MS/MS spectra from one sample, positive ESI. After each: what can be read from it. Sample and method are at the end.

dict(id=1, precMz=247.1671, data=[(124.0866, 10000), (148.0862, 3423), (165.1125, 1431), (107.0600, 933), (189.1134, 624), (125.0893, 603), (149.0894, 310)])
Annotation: Tentative composition C12H19N6+. Observed at 855 s.
Peak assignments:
  189.1134 C10H13N4+ (loss of C2H6N2)
  165.1125 C8H13N4+ (loss of C4H6N2)
  148.0862 C8H10N3+ (loss of C4H9N3)
  124.0866 C6H10N3+
  107.0600 C6H7N2+

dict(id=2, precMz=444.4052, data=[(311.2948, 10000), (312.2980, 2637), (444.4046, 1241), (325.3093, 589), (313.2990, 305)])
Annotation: Tentative composition C26H54NO4+. Observed at 561 s.
Structure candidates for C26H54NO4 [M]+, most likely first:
  CCCCCCCCCCCCCCCCCC(=O)OCC[N+](C)(C)CCOCCO (in silico) 0.11
  something else 0.89
Peak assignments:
  444.4046 C26H54NO4+ precursor
  325.3093 C21H41O2+
  311.2948 C20H39O2+

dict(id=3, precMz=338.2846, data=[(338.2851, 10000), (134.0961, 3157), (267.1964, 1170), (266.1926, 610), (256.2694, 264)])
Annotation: Likely CC(C)(C)CC(C)(C)c1ccc(Nc2ccc(C(C)(C)C)cc2)cc1 (C24H35N, [M+H]+). Observed at 663 s.
Structure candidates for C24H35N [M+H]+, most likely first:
  CC(C)(C)CC(C)(C)c1ccc(Nc2ccc(C(C)(C)C)cc2)cc1 0.74
  something else 0.26
Peak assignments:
  338.2851 C24H36N+ precursor
  266.1926 C19H24N+ from *C(C)(C)c1ccc(Nc2ccc(C(C)(C)C)cc2)cc1
  134.0961 C9H12N+

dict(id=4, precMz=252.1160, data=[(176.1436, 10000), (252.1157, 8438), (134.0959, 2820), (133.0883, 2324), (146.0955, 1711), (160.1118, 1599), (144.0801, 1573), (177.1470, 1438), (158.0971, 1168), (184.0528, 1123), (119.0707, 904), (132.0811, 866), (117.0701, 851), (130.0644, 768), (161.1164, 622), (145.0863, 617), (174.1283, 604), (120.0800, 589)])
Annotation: Formula candidates: C12H18N3OS+, score 0.33. Precursor loses C5H8 to 184.0528. Observed at 854 s.

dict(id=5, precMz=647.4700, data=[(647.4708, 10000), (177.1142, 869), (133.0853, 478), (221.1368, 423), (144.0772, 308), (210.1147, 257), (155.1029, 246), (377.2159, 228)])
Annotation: Ion C33H68NaO10+, likely [M+Na]+ of C33H68O10; structure open. Observed at 598 s.
Structure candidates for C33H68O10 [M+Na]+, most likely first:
  CCCCCCCCCCCCCCCOCCOCCOCCOCCOCCOCCOCCOCCOCCO 0.39
  CCCCCCCCCCCCCOCCOCCOCCOCCOCCOCCOCCOCCOCCOCC 0.12
  CCCCCCCCCCCCOCC(C)OCC(C)OCC(C)OCCOCCOCCOCCOCCOCCO 0.05
  something else 0.44
Peak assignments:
  647.4708 C33H68NaO10+ precursor
  377.2159 C16H34NaO8+
  221.1368 C10H21O5+
  155.1029 C7H16NaO2+
  133.0853 C6H13O3+

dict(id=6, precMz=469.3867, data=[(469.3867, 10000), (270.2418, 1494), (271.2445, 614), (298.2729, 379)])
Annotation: Ion formula C26H54NaO5+; adduct and structure open. This ion alone may not settle the call. Observed at 690 s.

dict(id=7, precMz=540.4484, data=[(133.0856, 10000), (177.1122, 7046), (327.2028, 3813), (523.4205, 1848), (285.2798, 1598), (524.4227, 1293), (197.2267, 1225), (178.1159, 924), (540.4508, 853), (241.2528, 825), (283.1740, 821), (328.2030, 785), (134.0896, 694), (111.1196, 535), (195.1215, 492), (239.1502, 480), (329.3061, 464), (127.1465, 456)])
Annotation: Ion C28H62NO8+, likely [M+NH4]+ of C28H58O8; structure open. Likely class: Organooxygen compounds. This scan alone may not settle the call. Observed at 580 s.
Structure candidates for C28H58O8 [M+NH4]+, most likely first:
  CCCCCCCCCCCCCCOCCOCCOCCOCCOCCOCCOCCO 0.36
  something else 0.64
Peak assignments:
  540.4508 C28H62NO8+ precursor
  523.4205 C28H59O8+ (loss of NH3)
  327.2028 C14H31O8+
  285.2798 C18H37O2+
  283.1740 C12H27O7+
  241.2528 C16H33O+
  239.1502 C10H23O6+
  197.2267 C14H29+
  195.1215 C8H19O5+
  127.1465 C9H19+

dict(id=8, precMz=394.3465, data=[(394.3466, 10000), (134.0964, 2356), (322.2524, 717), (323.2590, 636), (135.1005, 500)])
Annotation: Likely DODPA, CC(C)(C)CC(C)(C)c1ccc(Nc2ccc(C(C)(C)CC(C)(C)C)cc2)cc1 (C28H43N, [M+H]+). Observed at 722 s.
Structure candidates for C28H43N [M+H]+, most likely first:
  DODPA, CC(C)(C)CC(C)(C)c1ccc(Nc2ccc(C(C)(C)CC(C)(C)C)cc2)cc1 0.71
  CCCCCC(C)(C)c1ccc(Nc2ccc(C(C)(C)CCCCC)cc2)cc1 0.12
  CCC(C)(C)C(C)(C)c1ccc(Nc2ccc(C(C)(C)C(C)(C)CC)cc2)cc1 0.04
  something else 0.13
Peak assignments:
  394.3466 C28H44N+ precursor
  322.2524 C23H32N+ from *C(C)(C)c1ccc(Nc2ccc(C(C)(C)CC(C)(C)C)cc2)cc1
  134.0964 C9H12N+

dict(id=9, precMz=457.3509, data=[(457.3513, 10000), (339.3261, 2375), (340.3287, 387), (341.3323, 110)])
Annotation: Tentative composition C24H50NaO6+. This ion alone may not settle the call. Observed at 583 s.
Peak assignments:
  457.3513 C24H50NaO6+ precursor
  339.3261 C22H43O2+

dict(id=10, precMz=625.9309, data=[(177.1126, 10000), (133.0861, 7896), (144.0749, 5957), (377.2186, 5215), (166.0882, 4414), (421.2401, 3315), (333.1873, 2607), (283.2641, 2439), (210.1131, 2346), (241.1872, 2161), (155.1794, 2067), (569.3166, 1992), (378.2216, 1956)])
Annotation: Small ions: 155.1794 C11H23+, 144.0749 C5H10N3O2+. Observed at 601 s.

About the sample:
Species named by the depositors: Homo sapiens
MS platform: maXis
Health: no asthma
Material: child mattress dust
Project: Mattress Dust
